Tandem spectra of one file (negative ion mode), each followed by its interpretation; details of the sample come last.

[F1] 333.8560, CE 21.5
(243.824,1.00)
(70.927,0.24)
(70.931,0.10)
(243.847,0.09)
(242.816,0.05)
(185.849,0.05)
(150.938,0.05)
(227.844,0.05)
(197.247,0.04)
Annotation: Likely inorganic or metal-containing ion. A better scan would help confirm this. (p = 0.78). Retention 24.8 min.

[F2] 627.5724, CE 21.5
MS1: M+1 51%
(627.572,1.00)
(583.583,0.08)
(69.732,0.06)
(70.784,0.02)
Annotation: Best ion formula, uncertain: C42H75O3-. A better scan would help confirm this. (p = 0.83). Retention 24.8 min.

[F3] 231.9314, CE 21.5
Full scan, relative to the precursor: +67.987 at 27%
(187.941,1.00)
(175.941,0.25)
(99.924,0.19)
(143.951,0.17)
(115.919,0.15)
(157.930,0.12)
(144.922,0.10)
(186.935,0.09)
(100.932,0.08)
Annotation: Likely inorganic or metal-containing ion. (p = 0.80). Retention 24.8 min.

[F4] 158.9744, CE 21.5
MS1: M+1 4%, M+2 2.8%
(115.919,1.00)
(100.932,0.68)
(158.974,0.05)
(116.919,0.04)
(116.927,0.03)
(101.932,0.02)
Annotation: Likely inorganic or metal-containing ion. (p = 0.80). Retention 24.8 min.

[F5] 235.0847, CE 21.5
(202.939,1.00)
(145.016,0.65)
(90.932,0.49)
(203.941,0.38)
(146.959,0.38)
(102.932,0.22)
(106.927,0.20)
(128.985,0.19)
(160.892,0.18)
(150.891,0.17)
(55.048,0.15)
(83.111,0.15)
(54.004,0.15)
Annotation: Likely inorganic or metal-containing ion. (p = 0.80). Retention 24.8 min.

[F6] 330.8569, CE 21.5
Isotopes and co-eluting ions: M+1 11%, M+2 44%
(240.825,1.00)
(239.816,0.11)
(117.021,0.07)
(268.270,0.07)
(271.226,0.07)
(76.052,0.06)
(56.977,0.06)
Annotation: Likely inorganic or metal-containing ion. (p = 0.65). Retention 24.8 min.

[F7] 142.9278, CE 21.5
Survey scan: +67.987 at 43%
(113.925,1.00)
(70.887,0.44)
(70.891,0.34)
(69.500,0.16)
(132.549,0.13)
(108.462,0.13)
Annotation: Likely inorganic or metal-containing ion. (p = 0.80). Retention 24.8 min.

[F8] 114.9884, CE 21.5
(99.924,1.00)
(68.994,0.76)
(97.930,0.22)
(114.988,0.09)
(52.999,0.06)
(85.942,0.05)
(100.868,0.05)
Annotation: Likely inorganic or metal-containing ion. A better scan would help confirm this. (p = 0.78) The spectrum may be mixed. Retention 24.8 min.

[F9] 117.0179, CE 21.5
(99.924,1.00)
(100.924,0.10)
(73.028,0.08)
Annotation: Likely inorganic or metal-containing ion. (p = 0.80) The spectrum may be mixed. Retention 24.8 min.

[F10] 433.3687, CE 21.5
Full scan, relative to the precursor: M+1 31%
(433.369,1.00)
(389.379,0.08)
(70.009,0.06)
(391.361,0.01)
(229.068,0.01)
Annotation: Best ion formula, uncertain: C28H49O3-. (p = 0.88). Retention 24.8 min.

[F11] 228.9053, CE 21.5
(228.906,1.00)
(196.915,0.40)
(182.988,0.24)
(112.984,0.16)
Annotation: Likely inorganic or metal-containing ion. (p = 0.80). Retention 24.8 min.

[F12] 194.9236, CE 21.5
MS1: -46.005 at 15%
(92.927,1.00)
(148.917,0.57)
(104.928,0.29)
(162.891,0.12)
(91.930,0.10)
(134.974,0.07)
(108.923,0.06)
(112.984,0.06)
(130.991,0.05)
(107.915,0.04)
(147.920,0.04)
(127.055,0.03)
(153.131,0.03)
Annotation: Likely inorganic or metal-containing ion. (p = 0.80). Retention 24.9 min.

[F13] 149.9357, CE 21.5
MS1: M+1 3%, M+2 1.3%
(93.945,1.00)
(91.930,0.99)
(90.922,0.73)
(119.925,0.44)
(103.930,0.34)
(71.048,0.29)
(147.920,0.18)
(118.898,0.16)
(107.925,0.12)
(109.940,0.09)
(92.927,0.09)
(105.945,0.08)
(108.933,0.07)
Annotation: Likely inorganic or metal-containing ion. (p = 0.80). Retention 24.9 min.

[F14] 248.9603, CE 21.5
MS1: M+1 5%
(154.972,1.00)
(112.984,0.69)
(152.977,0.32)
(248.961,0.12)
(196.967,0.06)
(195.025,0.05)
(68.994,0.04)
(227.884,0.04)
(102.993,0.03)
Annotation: Likely inorganic or metal-containing ion. (p = 0.80). Retention 24.9 min.

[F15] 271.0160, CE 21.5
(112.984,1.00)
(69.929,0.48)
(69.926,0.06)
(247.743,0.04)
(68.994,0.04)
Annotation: Likely inorganic or metal-containing ion. (p = 0.65). Retention 24.9 min.

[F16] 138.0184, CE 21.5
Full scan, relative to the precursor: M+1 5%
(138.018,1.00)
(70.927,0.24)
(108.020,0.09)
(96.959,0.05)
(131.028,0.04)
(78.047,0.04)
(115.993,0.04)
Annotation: Likely inorganic or metal-containing ion. A better scan would help confirm this. (p = 0.78). Retention 24.9 min.

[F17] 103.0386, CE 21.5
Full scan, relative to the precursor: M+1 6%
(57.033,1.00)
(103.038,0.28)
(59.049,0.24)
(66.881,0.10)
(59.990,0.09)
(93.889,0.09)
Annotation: Mass differences fit CO2 to 59.049, CH2O2 to 57.033. Retention 24.9 min.

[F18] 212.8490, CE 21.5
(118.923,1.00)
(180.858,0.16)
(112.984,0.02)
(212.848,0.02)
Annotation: Likely inorganic or metal-containing ion. (p = 0.80) The spectrum may be mixed. Retention 24.9 min.

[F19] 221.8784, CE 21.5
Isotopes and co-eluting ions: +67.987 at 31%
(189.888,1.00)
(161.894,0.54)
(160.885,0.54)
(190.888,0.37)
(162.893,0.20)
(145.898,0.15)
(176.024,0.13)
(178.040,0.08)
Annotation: Likely inorganic or metal-containing ion. (p = 0.80). Retention 24.9 min.

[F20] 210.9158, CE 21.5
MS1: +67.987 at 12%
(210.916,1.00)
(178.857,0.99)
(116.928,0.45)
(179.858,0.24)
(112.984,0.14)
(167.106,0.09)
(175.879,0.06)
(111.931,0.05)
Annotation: Likely inorganic or metal-containing ion. (p = 0.80). Retention 24.9 min.

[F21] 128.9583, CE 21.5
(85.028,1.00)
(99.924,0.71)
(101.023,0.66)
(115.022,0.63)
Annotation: Likely inorganic or metal-containing ion. A better scan would help confirm this. (p = 0.78) The spectrum may be mixed. Retention 24.9 min.

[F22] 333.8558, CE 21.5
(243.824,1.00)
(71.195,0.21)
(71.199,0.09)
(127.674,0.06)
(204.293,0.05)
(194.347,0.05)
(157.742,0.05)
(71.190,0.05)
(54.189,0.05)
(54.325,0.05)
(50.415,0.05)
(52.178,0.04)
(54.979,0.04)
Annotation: Likely inorganic or metal-containing ion. A better scan would help confirm this. (p = 0.78). Retention 24.9 min.

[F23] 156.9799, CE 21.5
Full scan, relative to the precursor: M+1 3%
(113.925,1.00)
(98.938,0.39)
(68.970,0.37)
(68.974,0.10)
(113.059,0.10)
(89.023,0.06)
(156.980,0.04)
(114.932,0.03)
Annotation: Likely inorganic or metal-containing ion. (p = 0.80). Retention 24.9 min.

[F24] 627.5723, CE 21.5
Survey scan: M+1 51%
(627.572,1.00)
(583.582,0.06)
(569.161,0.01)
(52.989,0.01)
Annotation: Best ion formula, uncertain: C42H75O3-. (p = 0.81). Retention 24.9 min.
Structure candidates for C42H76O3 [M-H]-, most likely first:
  2-[4-(2-hexadecyloctadecoxy)phenyl]acetic acid, CCCCCCCCCCCCCCCCC(CCCCCCCCCCCCCCCC)COc1ccc(CC(=O)O)cc1 0.11
  other 0.89

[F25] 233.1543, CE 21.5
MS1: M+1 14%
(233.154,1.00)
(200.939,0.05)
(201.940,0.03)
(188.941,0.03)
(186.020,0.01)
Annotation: Likely inorganic or metal-containing ion. A better scan would help confirm this. (p = 0.78). Retention 25.0 min.

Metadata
Species: Solanum lycopersicum
MS platform: Thermo Q Exactive Plus Orbitrap
Sample metadata: extract: isopropanol/chloroform/methanol lipid extraction; material: roots; treatment: hypoxia (48 h waterlogging); method: C30 reversed phase, negative mode; strain: Moneymaker; chromatography: Reversed phase; Thermo Accucore C30 (150 x 2.1mm,2.6um)
Dataset: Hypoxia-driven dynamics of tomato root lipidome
